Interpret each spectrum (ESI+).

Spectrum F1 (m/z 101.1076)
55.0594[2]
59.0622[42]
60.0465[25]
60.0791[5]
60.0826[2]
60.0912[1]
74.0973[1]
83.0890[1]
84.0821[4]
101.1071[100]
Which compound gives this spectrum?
Ion C5H13N2+, likely [M+H]+ of C5H12N2; structure open. RT = 504 s

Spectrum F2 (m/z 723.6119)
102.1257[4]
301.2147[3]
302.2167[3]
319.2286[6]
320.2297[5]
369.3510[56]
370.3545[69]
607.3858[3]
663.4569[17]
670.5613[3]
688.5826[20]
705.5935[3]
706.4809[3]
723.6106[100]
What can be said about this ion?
Best ion formula, uncertain: C47H80NO4+. The selected precursor is its M+1 isotope peak. RT = 510 s

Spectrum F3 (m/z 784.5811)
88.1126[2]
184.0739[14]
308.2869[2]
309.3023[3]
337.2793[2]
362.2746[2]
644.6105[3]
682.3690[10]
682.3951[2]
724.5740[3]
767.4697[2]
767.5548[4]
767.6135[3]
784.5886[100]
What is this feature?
Neutral losses: NH3 to 767.5548. By mass alone: 88.1126 C5H14N+. RT = 506 s

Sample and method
Run type: pooled QC
Method: QTOF positive mode
Dataset: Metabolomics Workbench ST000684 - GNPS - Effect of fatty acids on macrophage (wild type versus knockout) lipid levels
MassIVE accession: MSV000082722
